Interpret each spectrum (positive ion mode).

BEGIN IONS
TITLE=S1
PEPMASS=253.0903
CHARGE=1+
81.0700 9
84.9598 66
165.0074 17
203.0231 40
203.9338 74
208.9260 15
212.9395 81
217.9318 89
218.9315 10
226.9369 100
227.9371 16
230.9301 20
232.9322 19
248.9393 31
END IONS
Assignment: Low-mass fragments fit 81.0700 C6H9+. Formula: undetermined. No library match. Observed at 5.2 min.

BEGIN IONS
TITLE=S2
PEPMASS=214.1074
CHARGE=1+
72.0810 34 C4H10N+
83.0856 26 C6H11+
86.0962 28 C5H12N+
88.0758 65 C4H10NO+
98.0601 27 C5H8NO+
111.0441 34 C6H7O2+
126.0550 100 C6H8NO2+ (loss of C4H8O2)
126.0912 26 C7H12NO+ (loss of C3H4O3)
128.0701 23 C6H10NO2+ (loss of C4H6O2)
140.1070 23 C8H14NO+ (loss of C2H2O3)
168.0655 29 C8H10NO3+ (loss of C2H6O)
196.0965 28 C10H14NO3+ (loss of H2O)
196.1333 82
214.1081 89 precursor
END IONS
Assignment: Ion C10H16NO4+, likely [M+H]+ of C10H15NO4; structure open. Observed at 8.0 min.

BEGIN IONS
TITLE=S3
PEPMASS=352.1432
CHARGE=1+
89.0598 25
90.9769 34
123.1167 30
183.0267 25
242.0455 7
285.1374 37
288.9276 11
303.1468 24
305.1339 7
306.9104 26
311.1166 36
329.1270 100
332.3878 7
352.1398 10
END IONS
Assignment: Low-mass fragments fit 123.1167 C9H15+, 89.0598 C4H9O2+. Often a marker: 89.0598 (polyethylene glycol unit); isomers are possible. Formula: undetermined. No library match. Observed at 4.7 min.

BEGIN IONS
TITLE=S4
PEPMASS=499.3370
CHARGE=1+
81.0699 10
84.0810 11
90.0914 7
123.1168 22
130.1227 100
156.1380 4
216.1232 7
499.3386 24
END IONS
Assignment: Low-mass fragments fit 130.1227 C7H16NO+, 123.1168 C9H15+, 90.0914 C4H12NO+, 84.0810 C5H10N+, 81.0699 C6H9+. Formula candidates: C26H47N2O7+ (92% of fragment height). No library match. Observed at 5.3 min.

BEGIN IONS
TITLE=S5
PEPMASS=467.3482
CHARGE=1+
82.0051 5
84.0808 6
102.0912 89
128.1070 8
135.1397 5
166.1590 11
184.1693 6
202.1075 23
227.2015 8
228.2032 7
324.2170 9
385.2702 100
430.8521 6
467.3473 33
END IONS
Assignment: Formula candidates: C26H47N2O5+ (76% of fragment height). If C26H47N2O5+: peaks explained: 385.2702 C20H37N2O5+, 324.2170 C18H30NO4+, 227.2015 C14H27O2+, 202.1075 C9H16NO4+, 184.1693 C11H22NO+, 166.1590 C11H20N+, 128.1070 C7H14NO+, 102.0912 C5H12NO+, 84.0808 C5H10N+. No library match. Observed at 2.7 min.

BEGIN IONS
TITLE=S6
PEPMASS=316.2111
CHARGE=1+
62.0604 23 C2H8NO+
81.0701 32 C6H9+
84.9599 13
95.0854 5 C7H11+
102.0913 40 C5H12NO+
115.0391 19 C5H7O3+
123.1167 100 C9H15+
149.0598 16 C9H9O2+
216.1229 5 C10H18NO4+
232.9285 20
250.9389 13
257.9669 19
275.9780 5
316.2118 32 precursor
END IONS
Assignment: Ion C16H30NO5+, likely [M+H]+ of C16H29NO5; structure open. Likely class: Fatty Acyls. Observed at 3.3 min.
Structure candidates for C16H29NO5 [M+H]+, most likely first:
  COC(=O)CCC(=O)OC1CC(C)(C)N(CCO)C(C)(C)C1 (in silico): 0.16
  COC(=O)CCC(=O)OCCN1C(C)(C)CC(O)CC1(C)C: 0.06
  other: 0.78

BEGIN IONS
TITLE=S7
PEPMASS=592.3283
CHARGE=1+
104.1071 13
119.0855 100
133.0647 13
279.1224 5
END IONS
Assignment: Low-mass fragments fit 119.0855 C9H11+, 104.1071 C5H14NO+. Formula candidates: C30H51NNaO7S+ (94% of fragment height); C32H50NO7S+ (89% of fragment height); C35H46NO7+ (85% of fragment height). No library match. Observed at 7.3 min.

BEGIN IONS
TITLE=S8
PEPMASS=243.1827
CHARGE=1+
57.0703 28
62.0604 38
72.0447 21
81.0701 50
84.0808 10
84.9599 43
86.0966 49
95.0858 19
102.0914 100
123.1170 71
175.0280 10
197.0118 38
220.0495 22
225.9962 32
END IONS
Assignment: Low-mass fragments fit 123.1170 C9H15+, 102.0914 C5H12NO+, 95.0858 C7H11+, 86.0966 C5H12N+, 84.0808 C5H10N+, 81.0701 C6H9+, 72.0447 C3H6NO+, 62.0604 C2H8NO+, 57.0703 C4H9+. Often a marker: 86.0966 (leucine or isoleucine immonium); isomers are possible. Formula: undetermined. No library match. Observed at 3.2 min.

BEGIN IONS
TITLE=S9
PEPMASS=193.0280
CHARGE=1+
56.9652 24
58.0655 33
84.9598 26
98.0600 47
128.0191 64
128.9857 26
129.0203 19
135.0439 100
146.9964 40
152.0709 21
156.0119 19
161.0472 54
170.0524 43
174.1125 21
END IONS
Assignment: Low-mass fragments fit 98.0600 C5H8NO+, 58.0655 C3H8N+. Formula: undetermined. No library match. Observed at 3.6 min.

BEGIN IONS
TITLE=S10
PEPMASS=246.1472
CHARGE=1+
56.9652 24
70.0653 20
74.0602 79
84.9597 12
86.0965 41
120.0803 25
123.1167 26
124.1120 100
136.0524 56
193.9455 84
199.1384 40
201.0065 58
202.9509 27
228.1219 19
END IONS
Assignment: Low-mass fragments fit 124.1120 C8H14N+, 123.1167 C9H15+, 120.0803 C8H10N+, 86.0965 C5H12N+, 74.0602 C3H8NO+, 70.0653 C4H8N+. Often a marker: 120.0803 (phenylalanine immonium), 86.0965 (leucine or isoleucine immonium), 70.0653 (proline immonium); isomers are possible. Formula: undetermined. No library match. Observed at 5.6 min.

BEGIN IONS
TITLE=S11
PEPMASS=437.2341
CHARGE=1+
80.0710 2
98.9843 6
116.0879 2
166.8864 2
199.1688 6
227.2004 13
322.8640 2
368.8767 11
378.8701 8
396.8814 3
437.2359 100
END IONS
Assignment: Tentative composition C18H38NaO10+. Another ion of the same compound would help confirm this. Observed at 6.1 min.

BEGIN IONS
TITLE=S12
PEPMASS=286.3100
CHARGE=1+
51.9883 4
57.0703 22 C4H9+
67.9958 4
71.0858 5 C5H11+
85.1010 6 C6H13+
244.9365 6
245.1269 6
268.2621 7
286.3100 100 precursor
END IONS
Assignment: Tentative composition C18H40NO+. Observed at 7.1 min.

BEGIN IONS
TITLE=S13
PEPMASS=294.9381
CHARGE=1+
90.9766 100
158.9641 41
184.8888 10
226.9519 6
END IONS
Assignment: Reads as inorganic or metal-containing ion. Observed at 8.2 min.

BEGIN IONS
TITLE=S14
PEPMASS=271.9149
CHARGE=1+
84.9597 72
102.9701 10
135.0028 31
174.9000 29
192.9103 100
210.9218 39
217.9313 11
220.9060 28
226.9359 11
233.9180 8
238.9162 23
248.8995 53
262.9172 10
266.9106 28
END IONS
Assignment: Reads as inorganic or metal-containing ion. Observed at 5.9 min.

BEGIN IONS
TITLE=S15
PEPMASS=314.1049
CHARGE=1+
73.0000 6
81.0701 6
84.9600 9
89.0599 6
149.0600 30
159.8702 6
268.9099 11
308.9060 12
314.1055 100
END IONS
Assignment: Low-mass fragments fit 89.0599 C4H9O2+, 81.0701 C6H9+. Often a marker: 89.0599 (polyethylene glycol unit); isomers are possible. Formula: undetermined. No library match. Observed at 7.0 min.

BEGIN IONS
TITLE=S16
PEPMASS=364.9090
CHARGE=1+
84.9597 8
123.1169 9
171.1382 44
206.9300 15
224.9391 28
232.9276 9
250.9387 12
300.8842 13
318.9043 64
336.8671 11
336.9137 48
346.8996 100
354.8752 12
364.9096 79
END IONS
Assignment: Reads as inorganic or metal-containing ion. Observed at 3.2 min.

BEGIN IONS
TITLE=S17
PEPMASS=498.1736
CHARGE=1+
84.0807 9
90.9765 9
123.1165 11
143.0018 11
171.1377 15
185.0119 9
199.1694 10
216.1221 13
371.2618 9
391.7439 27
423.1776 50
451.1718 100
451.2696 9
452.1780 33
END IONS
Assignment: Low-mass fragments fit 123.1165 C9H15+, 84.0807 C5H10N+. Formula: undetermined. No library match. Observed at 5.6 min.

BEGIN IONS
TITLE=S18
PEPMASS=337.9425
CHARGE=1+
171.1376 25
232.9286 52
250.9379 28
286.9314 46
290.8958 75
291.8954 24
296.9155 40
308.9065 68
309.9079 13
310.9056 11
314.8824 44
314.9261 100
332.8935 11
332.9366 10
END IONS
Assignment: Reads as inorganic or metal-containing ion. Observed at 4.0 min.

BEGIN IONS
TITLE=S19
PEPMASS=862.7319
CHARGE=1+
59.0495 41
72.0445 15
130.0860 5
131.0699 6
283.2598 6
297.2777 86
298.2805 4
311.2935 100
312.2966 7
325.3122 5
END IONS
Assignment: Low-mass fragments fit 72.0445 C3H6NO+, 59.0495 C3H7O+. Formula: undetermined. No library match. Observed at 9.4 min.

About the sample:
Acquired on: Q Exactive
Run details: blank or medium control
Study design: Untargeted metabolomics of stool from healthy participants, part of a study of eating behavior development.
Method: C18 RP-UHPLC, Q Exactive, positive mode
Title: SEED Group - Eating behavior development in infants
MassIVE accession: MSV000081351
